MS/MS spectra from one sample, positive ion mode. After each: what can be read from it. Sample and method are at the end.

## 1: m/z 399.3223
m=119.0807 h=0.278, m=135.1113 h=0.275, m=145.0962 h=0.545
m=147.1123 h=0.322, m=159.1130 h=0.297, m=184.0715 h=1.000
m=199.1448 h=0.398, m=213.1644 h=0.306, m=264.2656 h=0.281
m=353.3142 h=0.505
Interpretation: Small ions: 135.1113 C5H15N2O2+. RT 7.8 min.

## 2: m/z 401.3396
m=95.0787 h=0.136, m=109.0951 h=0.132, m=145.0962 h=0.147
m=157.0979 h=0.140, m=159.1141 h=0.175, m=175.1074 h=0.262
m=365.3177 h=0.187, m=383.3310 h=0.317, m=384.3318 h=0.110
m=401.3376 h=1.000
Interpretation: Composition C27H45O2+; not identified further. RT 8.0 min.

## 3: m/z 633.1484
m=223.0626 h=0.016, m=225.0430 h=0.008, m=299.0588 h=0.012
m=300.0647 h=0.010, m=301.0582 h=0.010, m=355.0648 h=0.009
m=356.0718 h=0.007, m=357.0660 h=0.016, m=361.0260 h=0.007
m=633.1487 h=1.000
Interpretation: Reads as siloxane background ion. (p = 0.95). RT 8.1 min.

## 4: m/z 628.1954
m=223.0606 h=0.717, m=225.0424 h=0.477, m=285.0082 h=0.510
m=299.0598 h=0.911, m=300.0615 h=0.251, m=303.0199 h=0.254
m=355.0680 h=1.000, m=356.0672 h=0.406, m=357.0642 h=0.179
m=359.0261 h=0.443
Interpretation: Reads as siloxane background ion. (p = 0.95). RT 8.1 min.

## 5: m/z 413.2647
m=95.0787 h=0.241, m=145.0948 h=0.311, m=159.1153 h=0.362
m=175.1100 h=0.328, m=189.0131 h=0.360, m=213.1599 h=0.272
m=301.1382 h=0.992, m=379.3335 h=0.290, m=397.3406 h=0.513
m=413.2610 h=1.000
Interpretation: Unassigned. RT 8.2 min.

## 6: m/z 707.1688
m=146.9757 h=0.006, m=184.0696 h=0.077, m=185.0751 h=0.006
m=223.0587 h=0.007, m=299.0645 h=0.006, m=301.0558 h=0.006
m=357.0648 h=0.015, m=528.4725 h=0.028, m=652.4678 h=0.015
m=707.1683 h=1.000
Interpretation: Reads as siloxane background ion. This scan alone may not settle the call. (p = 0.93). RT 8.5 min.

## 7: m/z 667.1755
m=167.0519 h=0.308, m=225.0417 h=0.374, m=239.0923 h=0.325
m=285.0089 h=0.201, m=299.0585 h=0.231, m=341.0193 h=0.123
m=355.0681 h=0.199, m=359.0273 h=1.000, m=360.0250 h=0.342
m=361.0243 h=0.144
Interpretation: Reads as siloxane background ion. (p = 0.95). RT 8.5 min.

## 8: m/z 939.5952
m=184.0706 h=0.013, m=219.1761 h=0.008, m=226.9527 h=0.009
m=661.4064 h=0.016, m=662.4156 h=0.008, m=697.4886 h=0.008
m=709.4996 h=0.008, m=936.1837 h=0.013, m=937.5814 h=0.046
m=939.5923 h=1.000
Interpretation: Best ion formula, uncertain: C51H88O13P+. This scan alone may not settle the call. RT 8.6 min.

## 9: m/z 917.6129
m=415.1711 h=1.000, m=416.1754 h=0.411, m=471.2365 h=0.928 C27H35O7+
m=472.2370 h=0.268, m=527.2988 h=0.827 C31H43O7+, m=528.3028 h=0.294
m=563.2225 h=0.281 C32H35O9+, m=581.2378 h=0.219 C32H37O10+, m=675.3466 h=0.181 C40H51O9+
m=731.4124 h=0.206 C44H59O9+
Interpretation: Tentatively CC(C)(C)c1cc(CCC(=O)OCC(CO)(COC(=O)CCc2cc(C(C)(C)C)c(O)c(C(C)(C)C)c2)COC(=O)CCc2cc(C(C)(C)C)c(O)c(C(C)(C)C)c2)cc(C(C)(C)C)c1O (C56H84O10, [M+H]+). This scan alone may not settle the call. (p = 0.68). RT 8.6 min.
Ranked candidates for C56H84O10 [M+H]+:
- 68% CC(C)(C)c1cc(CCC(=O)OCC(CO)(COC(=O)CCc2cc(C(C)(C)C)c(O)c(C(C)(C)C)c2)COC(=O)CCc2cc(C(C)(C)C)c(O)c(C(C)(C)C)c2)cc(C(C)(C)C)c1O
- 32% not listed

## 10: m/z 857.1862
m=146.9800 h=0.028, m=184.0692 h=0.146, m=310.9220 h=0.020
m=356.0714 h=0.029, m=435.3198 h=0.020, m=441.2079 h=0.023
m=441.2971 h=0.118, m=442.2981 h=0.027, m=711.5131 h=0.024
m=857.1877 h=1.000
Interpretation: Reads as siloxane background ion. This scan alone may not settle the call. (p = 0.93). RT 8.6 min.

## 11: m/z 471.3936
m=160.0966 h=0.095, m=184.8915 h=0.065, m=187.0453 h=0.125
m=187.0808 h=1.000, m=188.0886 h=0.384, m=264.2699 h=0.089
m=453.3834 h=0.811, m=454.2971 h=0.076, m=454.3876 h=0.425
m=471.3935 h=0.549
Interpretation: Mass differences fit H2O to 453.3834. Tentative formulas, best first: C25H51N4O4+ (score 0.20, explains 67%). RT 8.7 min.

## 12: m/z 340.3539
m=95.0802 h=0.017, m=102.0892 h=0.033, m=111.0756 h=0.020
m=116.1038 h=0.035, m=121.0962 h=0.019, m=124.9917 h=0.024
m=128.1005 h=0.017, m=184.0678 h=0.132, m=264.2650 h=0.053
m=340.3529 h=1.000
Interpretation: Small ions: 121.0962 C4H13N2O2+. RT 8.7 min.

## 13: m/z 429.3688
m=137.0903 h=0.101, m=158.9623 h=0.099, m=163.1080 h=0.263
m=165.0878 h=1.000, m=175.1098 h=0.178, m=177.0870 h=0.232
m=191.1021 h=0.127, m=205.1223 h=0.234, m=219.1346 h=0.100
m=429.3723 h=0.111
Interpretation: Composition C29H49O2+; not identified further. This scan alone may not settle the call. Some main peaks are unassigned, so the spectrum may be mixed. RT 8.8 min.

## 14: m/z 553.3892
m=263.1913 h=0.092, m=313.1775 h=1.000 C15H30NaO3S+, m=314.1789 h=0.163
m=315.1762 h=0.077, m=327.1496 h=0.066, m=485.3629 h=0.067
m=497.2670 h=0.068, m=550.6126 h=0.104, m=551.6393 h=0.070
m=553.3912 h=0.326 C30H58NaO5S+ precursor
Interpretation: Best ion formula, uncertain: C30H58NaO5S+. (p = 0.71). RT 8.8 min.
Ranked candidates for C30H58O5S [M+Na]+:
- 37% Didodecyl 3,3'-sulphinylbispropionate, CCCCCCCCCCCCOC(=O)CC[S+]([O-])CCC(=O)OCCCCCCCCCCCC
- 63% not listed

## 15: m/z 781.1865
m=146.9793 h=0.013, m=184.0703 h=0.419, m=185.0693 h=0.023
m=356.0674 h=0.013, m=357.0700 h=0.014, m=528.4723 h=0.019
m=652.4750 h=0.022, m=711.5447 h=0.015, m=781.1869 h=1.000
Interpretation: Reads as siloxane background ion. This scan alone may not settle the call. (p = 0.93). RT 8.9 min.

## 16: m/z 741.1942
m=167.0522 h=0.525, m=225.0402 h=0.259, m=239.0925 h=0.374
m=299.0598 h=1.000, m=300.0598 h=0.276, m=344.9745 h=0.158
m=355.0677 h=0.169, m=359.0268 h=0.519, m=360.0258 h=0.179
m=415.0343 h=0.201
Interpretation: Reads as siloxane background ion. (p = 0.95). RT 8.9 min.

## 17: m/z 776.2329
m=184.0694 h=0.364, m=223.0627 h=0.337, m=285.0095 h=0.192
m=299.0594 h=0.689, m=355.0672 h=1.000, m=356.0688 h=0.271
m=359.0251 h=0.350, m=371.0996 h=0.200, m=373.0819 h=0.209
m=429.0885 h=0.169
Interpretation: Reads as siloxane background ion. (p = 0.95). RT 8.9 min.

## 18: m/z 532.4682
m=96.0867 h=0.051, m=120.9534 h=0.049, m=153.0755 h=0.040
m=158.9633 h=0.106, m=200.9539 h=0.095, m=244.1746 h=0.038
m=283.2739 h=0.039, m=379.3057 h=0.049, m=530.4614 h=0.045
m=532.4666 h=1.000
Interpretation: Best ion formula, uncertain: C34H62NO3+. This scan alone may not settle the call. RT 8.9 min.

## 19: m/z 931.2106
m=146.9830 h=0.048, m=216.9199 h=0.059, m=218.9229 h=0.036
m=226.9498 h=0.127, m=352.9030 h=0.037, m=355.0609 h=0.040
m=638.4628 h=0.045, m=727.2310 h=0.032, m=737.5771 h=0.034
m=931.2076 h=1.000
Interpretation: Reads as siloxane background ion. This scan alone may not settle the call. (p = 0.93). RT 9.0 min.

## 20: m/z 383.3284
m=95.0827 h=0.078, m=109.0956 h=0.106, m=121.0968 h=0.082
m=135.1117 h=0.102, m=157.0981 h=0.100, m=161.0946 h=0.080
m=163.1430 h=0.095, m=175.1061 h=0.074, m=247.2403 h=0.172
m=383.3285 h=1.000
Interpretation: Best ion formula, uncertain: C27H43O+. RT 9.0 min.

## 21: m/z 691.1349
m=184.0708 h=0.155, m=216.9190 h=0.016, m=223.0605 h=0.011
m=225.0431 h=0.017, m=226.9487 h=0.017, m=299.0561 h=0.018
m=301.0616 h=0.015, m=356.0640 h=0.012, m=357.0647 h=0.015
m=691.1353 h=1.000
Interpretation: Reads as inorganic or metal-containing ion. This scan alone may not settle the call. (p = 0.78). RT 9.1 min.

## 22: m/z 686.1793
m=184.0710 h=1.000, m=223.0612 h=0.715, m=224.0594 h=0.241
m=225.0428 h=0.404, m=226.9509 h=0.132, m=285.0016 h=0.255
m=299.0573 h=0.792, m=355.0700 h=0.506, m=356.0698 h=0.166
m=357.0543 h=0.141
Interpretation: Reads as siloxane background ion. This scan alone may not settle the call. (p = 0.93). RT 9.1 min.

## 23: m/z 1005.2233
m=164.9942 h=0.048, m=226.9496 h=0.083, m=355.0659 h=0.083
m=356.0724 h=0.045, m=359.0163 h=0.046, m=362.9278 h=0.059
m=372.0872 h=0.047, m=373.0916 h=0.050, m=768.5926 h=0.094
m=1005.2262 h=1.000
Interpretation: Reads as siloxane background ion. This scan alone may not settle the call. (p = 0.93). RT 9.1 min.

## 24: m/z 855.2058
m=223.0581 h=0.008, m=285.0087 h=0.007, m=299.0613 h=0.017 C9H15O11+
m=355.0681 h=0.018, m=356.0679 h=0.016, m=357.0632 h=0.018
m=359.0335 h=0.011, m=361.0333 h=0.008, m=371.0996 h=0.008 C16H19O10+
m=855.2066 h=1.000 C42H40NaO18+ precursor
Interpretation: Best ion formula, uncertain: C42H40NaO18+. This scan alone may not settle the call. (p = 0.74). RT 9.2 min.

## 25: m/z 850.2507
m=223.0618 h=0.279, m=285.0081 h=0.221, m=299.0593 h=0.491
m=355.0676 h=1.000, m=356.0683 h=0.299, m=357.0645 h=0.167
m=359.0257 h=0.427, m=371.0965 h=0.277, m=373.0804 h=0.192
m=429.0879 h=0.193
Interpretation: Reads as siloxane background ion. (p = 0.95). RT 9.3 min.

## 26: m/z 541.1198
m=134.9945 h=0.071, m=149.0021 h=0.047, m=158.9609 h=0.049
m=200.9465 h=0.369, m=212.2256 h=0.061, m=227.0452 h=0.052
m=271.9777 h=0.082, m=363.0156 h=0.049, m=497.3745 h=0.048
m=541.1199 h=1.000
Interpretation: Reads as siloxane background ion. This scan alone may not settle the call. (p = 0.93). RT 9.3 min.

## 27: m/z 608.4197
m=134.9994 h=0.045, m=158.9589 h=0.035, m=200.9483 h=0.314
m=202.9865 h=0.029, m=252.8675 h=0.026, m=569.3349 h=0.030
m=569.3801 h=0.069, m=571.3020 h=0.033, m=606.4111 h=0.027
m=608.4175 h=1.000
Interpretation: Tentative formulas, best first: C31H64NO6P2+ (score 0.19, explains 49%). RT 9.3 min.

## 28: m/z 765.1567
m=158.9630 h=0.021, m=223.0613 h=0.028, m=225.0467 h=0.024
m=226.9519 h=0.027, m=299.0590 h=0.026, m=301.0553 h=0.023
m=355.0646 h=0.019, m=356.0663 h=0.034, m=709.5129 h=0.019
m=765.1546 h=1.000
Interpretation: Reads as siloxane background ion. This scan alone may not settle the call. (p = 0.93). RT 9.5 min.

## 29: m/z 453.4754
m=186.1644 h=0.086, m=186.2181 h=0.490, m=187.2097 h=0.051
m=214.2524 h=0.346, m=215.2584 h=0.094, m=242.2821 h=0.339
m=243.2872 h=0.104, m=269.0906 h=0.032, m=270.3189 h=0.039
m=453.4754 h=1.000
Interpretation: Best ion formula, uncertain: C29H61N2O+. This ion alone may not settle the call. RT 9.5 min.

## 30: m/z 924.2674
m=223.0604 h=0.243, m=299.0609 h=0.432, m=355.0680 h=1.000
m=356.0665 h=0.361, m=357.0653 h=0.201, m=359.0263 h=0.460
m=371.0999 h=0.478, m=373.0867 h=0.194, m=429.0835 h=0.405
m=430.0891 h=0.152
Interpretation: Reads as siloxane background ion. (p = 0.95). RT 9.6 min.

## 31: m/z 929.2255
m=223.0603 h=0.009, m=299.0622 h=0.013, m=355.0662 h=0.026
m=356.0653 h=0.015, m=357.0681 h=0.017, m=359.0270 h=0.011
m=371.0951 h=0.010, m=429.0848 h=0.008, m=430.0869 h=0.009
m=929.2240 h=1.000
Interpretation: Reads as siloxane background ion. (p = 0.95). RT 9.6 min.

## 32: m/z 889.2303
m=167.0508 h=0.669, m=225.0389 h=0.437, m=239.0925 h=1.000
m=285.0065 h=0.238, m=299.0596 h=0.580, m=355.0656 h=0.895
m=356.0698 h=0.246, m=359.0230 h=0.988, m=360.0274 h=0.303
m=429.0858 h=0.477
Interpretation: Reads as siloxane background ion. (p = 0.95). RT 9.7 min.

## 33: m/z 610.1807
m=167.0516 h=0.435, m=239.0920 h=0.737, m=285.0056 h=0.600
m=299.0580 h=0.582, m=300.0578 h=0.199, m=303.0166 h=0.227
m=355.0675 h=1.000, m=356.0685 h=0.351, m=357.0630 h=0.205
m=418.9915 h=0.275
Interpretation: Reads as siloxane background ion. (p = 0.95). RT 9.7 min.

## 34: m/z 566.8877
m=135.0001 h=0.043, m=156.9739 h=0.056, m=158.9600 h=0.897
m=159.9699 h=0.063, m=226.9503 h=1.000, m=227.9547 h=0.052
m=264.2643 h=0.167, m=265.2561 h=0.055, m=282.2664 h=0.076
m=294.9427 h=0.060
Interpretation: Reads as inorganic or metal-containing ion. (p = 0.80). RT 9.9 min.

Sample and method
Source given for the study: animalia
Acquired on: maXis
Preparation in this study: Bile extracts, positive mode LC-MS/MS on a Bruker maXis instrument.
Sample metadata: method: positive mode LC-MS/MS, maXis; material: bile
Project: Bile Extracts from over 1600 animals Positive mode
